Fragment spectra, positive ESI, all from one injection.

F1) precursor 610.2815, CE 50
70.065:10000 (C4H8N+), 86.060:1899 (C4H8NO+), 127.087:3921 (C6H11N2O+), 128.827:560, 143.082:811 (C6H11N2O2+), 155.082:1342 (C7H11N2O2+), 157.040:537 (C9H5N2O+), 171.078:583, 189.086:1492 (C7H13N2O4+), 286.139:1631 (C12H20N3O5+), 303.780:619, 341.075:568
Annotation?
Tentatively NCC(=O)N1CCCC1C(=O)N1CC(O)CC1C(=O)NCC(=O)N1CCCC1C(=O)N1CC(O)CC1C(=O)NCC(=O)O or a related isomer (C26H39N7O10, [M+H]+). Confidence 0.55. RT = 653 s.
Possible structures for C26H39N7O10 [M+H]+ (probability): NCC(=O)N1CCCC1C(=O)N1CC(O)CC1C(=O)NCC(=O)N1CCCC1C(=O)N1CC(O)CC1C(=O)NCC(=O)O 55% | other 45%

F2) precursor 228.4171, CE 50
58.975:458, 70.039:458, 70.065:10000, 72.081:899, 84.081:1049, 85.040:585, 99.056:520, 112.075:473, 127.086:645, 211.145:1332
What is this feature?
No confident formula. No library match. RT = 654 s

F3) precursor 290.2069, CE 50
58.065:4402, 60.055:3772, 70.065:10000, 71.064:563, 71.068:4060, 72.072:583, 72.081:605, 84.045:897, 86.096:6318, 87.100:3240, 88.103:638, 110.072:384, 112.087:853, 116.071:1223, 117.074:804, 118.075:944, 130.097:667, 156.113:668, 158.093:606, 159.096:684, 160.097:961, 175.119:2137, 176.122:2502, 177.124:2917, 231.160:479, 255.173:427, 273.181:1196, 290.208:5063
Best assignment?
Losses from the precursor: NH3 to 273.181. Tentative formulas, best first: C13H28N3O4+ (score 0.68, explains 54%). If right, neutral C13H27N3O4, [M+H]+. Assuming C13H28N3O4+: assigned ions: 273.181 C13H25N2O4+, 177.124 C7H17N2O3+, 160.097 C7H14NO3+, 158.093 C6H12N3O2+, 156.113 C7H14N3O+, 130.097 C5H12N3O+, 116.071 C5H10NO2+, 112.087 C5H10N3+, 86.096 C5H12N+, 84.045 C4H6NO+, 72.081 C4H10N+, 70.065 C4H8N+, 58.065 C3H8N+. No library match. RT = 655 s

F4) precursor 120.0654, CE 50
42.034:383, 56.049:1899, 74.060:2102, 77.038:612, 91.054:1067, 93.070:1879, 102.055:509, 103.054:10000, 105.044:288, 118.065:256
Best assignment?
The ion is C4H10NO3+. The spectrum may be mixed. RT = 655 s

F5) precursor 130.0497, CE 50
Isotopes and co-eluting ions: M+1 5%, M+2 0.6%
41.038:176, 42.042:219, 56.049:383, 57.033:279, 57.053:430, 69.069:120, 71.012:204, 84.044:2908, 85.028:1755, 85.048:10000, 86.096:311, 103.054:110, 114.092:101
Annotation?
The ion is C5H8NO3+. Possibly formed in the source. Much of the strong signal is not assigned to this ion. RT = 653 s

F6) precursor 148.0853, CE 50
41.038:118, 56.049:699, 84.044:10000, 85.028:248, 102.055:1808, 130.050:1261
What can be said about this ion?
By mass alone: 102.055 C4H8NO2+, 56.049 C3H6N+. No confident formula. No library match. The spectrum may be mixed. RT = 655 s

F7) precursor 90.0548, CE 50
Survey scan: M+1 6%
44.049:10000 (C2H6N+), 71.912:134, 90.055:498 (C3H8NO2+ precursor)
Identity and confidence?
Likely formula C3H7NO2 ([M+H]+, ion C3H8NO2+). This scan alone may not settle the call. Confidence 0.78. RT = 654 s.
Possible structures for C3H7NO2 [M+H]+ (probability): Alanine, CC(N)C(=O)O 31% | Sarcosine, CNCC(=O)O 3% | beta-Alanine, NCCC(=O)O 3% | other 63%

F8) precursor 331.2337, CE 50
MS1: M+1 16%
54.990:363, 70.065:1536 (C4H8N+), 72.081:426 (C4H10N+), 82.065:489 (C5H8N+), 84.044:398, 84.081:10000 (C5H10N+), 86.060:771 (C4H8NO+), 86.096:5020 (C5H12N+), 96.081:397, 101.107:535 (C5H13N2+), 129.102:3767 (C6H13N2O+), 130.086:1169 (C6H12NO2+), 147.113:1404 (C6H15N2O2+), 157.133:1014 (C8H17N2O+), 208.136:377, 251.918:412
Identity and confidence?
Tentatively Lys-Ala-Leu, CC(C)CC(NC(=O)C(C)NC(=O)C(N)CCCCN)C(=O)O or a related isomer (C15H30N4O4, [M+H]+). Confidence 0.52. RT = 653 s.
Possible structures for C15H30N4O4 [M+H]+ (probability): Lys-Ala-Ile, CCC(C)C(NC(=O)C(C)NC(=O)C(N)CCCCN)C(=O)O 30% | Lys-Ala-Leu, CC(C)CC(NC(=O)C(C)NC(=O)C(N)CCCCN)C(=O)O 12% | Lys-Ile-Ala, CCC(C)C(NC(=O)C(N)CCCCN)C(=O)NC(C)C(=O)O 5% | other 53%

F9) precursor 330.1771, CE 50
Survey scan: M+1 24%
70.065:10000 (C4H8N+), 82.065:2507 (C5H8N+), 84.044:1561 (C4H6NO+), 96.081:3262 (C6H10N+), 110.060:3052 (C6H8NO+), 116.071:1697 (C5H10NO2+), 128.070:793 (C6H10NO2+), 141.102:1176 (C7H13N2O+), 142.086:1172 (C7H12NO2+), 155.154:864 (C9H19N2+), 175.118:2037 (C6H15N4O2+), 271.129:1207 (C12H19N2O5+), 330.178:1365 (C13H24N5O5+ precursor)
Annotation?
Likely formula C13H23N5O5 ([M+H]+, ion C13H24N5O5+). This scan alone may not settle the call. Confidence 0.80. RT = 655 s

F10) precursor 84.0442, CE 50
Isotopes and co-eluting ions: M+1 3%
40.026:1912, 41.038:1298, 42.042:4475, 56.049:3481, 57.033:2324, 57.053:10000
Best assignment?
Ion formula probably C4H6NO+. Possibly formed in the source. Much of the strong signal is not assigned to this ion. RT = 654 s

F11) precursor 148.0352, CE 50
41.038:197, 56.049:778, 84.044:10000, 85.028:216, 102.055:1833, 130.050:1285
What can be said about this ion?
By mass alone: 84.044 C4H6NO+, 56.049 C3H6N+. No confident formula. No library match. The spectrum may be mixed. RT = 654 s

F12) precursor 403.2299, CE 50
70.065:10000 (C4H8N+), 86.097:2048 (C5H12N+), 290.147:3367, 349.425:1942, 403.235:2185
What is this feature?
Tentatively leucylaspartylarginine, CC(C)CC(N)C(=O)NC(CC(=O)O)C(=O)NC(CCCN=C(N)N)C(=O)O or a related isomer (C16H30N6O6, [M+H]+). This scan alone may not settle the call. Confidence 0.51. RT = 656 s

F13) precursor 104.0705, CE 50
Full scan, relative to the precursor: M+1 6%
56.049:10000 (C3H6N+), 57.033:417 (C3H5O+), 58.065:492 (C3H8N+), 61.011:4150, 74.060:504 (C3H8NO+), 84.044:468, 86.049:508, 86.061:233, 87.044:330, 104.071:1028 (C4H10NO2+ precursor)
What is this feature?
Likely formula C4H9NO2 ([M+H]+, ion C4H10NO2+). Confidence 0.86. RT = 656 s.
Possible structures for C4H9NO2 [M+H]+ (probability): (3-aminooxetan-3-yl)methanol, NC1(CO)COC1 11% | other 89%

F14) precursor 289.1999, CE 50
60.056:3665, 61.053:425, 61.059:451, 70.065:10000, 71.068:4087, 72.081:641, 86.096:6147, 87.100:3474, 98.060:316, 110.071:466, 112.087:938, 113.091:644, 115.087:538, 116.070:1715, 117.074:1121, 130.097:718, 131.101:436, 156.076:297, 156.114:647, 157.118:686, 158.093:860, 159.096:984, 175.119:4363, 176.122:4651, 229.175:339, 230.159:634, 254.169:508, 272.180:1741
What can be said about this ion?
By mass alone: 130.097 C5H12N3O+, 115.087 C5H11N2O+, 112.087 C5H10N3+, 86.096 C5H12N+, 72.081 C4H10N+, 70.065 C4H8N+. No confident formula. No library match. The spectrum may be mixed. RT = 655 s

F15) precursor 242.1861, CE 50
70.065:1060 (C4H8N+), 70.942:775, 84.081:10000 (C5H10N+), 85.040:1409 (C3H5N2O+), 86.097:3457 (C5H12N+), 112.076:949 (C6H10NO+), 113.107:1282 (C6H13N2+), 115.932:969, 129.102:4792 (C6H13N2O+), 141.102:1606 (C7H13N2O+), 197.166:2263 (C11H21N2O+), 225.161:3225, 242.187:1841 (C12H24N3O2+ precursor)
Identity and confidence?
Likely formula C12H23N3O2 ([M+H]+, ion C12H24N3O2+). Confidence 0.76. RT = 655 s.
Possible structures for C12H23N3O2 [M+H]+ (probability): 3-(4-aminobutyl)-6-(2-methylpropyl)piperazine-2,5-dione, CC(C)CC1NC(=O)C(CCCCN)NC1=O 24% | 3-(4-aminobutyl)-6-[(2S)-butan-2-yl]piperazine-2,5-dione, CCC(C)C1NC(=O)C(CCCCN)NC1=O (in silico) 4% | other 72%

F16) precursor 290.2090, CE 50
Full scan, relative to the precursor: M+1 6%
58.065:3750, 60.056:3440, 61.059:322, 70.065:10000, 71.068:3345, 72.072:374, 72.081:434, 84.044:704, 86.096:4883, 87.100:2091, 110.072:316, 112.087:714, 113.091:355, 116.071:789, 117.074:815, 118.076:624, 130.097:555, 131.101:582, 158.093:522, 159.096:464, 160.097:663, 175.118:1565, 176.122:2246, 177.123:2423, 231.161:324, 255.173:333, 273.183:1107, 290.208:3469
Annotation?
Losses from the precursor: NH3 to 273.183. By mass alone: 160.097 C7H14NO3+, 158.093 C6H12N3O2+, 130.097 C5H12N3O+, 116.071 C5H10NO2+, 112.087 C5H10N3+, 86.096 C5H12N+, 84.044 C4H6NO+, 70.065 C4H8N+, 58.065 C3H8N+. No confident formula. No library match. RT = 653 s

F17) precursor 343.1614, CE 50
70.065:10000 (C4H8N+), 71.049:452 (C4H7O+), 72.081:639 (C4H10N+), 84.044:1445 (C4H6NO+), 84.081:3950 (C5H10N+), 86.060:450 (C4H8NO+), 90.054:353, 95.061:367, 97.076:482 (C5H9N2+), 98.060:898 (C5H8NO+), 110.060:770 (C6H8NO+), 112.087:825 (C5H10N3+), 115.087:814 (C5H11N2O+), 116.071:497 (C5H10NO2+), 125.071:5776 (C6H9N2O+), 127.087:2576 (C6H11N2O+), 129.102:3333 (C6H13N2O+), 149.071:343, 152.081:474 (C7H10N3O+), 153.066:9419 (C7H9N2O2+), 181.098:764 (C9H13N2O2+), 195.076:5693 (C9H11N2O3+), 209.093:1039, 237.099:659, 272.136:1033 (C12H20N2O5+•), 284.123:1790 (C12H18N3O5+), 286.151:844, 326.145:650
Annotation?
Likely formula C14H22N4O6 ([M+H]+, ion C14H23N4O6+). This scan alone may not settle the call. Confidence 0.83. The spectrum may be mixed. RT = 655 s.
Possible structures for C14H22N4O6 [M+H]+ (probability): NCC(=O)N1CCCC1C(=O)NCC(=O)N1CC(O)CC1C(=O)O 8% | NCC(=O)N1CCCC1C(=O)N1CC(O)CC1C(=O)NCC(=O)O (in silico) 6% | other 86%

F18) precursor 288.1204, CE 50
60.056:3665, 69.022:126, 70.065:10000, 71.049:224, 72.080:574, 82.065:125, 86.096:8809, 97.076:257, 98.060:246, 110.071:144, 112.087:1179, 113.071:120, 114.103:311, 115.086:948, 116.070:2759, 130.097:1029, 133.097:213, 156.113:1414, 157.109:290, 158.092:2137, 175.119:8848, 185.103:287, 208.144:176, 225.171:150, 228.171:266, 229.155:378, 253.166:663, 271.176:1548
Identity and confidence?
Likely formula C11H18N4O3S ([M+H]+, ion C11H19N4O3S+). What was isolated is the M+1 isotope of that ion. Confidence 0.72. The spectrum may be mixed. RT = 656 s

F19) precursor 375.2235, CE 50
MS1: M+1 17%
51.964:267, 55.054:305, 56.049:269, 69.070:740 (C5H9+), 70.029:407 (C3H4NO+), 70.065:1015 (C4H8N+), 72.081:1681 (C4H10N+), 73.084:454, 74.023:247, 84.081:10000 (C5H10N+), 86.096:3618 (C5H12N+), 88.039:608 (C3H6NO2+), 129.102:5078 (C6H13N2O+), 130.086:1855 (C6H12NO2+), 141.102:569 (C7H13N2O+), 147.113:1906 (C6H15N2O2+), 156.102:760 (C8H14NO2+), 173.128:331, 175.119:630 (C6H15N4O2+), 198.124:385, 201.123:2485 (C9H17N2O3+), 226.119:572, 260.197:701 (C12H26N3O3+)
What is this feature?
Tentatively aspartylisoleucyllysine, CCC(C)C(NC(=O)C(N)CC(=O)O)C(=O)NC(CCCCN)C(=O)O or a related isomer (C16H30N4O6, [M+H]+). Likely class: Polypeptides. Confidence 0.52. RT = 655 s.
Possible structures for C16H30N4O6 [M+H]+ (probability): aspartylisoleucyllysine, CCC(C)C(NC(=O)C(N)CC(=O)O)C(=O)NC(CCCCN)C(=O)O 35% | other 65%

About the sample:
Organism or sample type: Escherichia coli
MS platform: Thermo Orbitrap Exploris 240
Strain: clinical isolate
Time: 2 h
Dose: 4x MIC
Material: culture supernatant
Title: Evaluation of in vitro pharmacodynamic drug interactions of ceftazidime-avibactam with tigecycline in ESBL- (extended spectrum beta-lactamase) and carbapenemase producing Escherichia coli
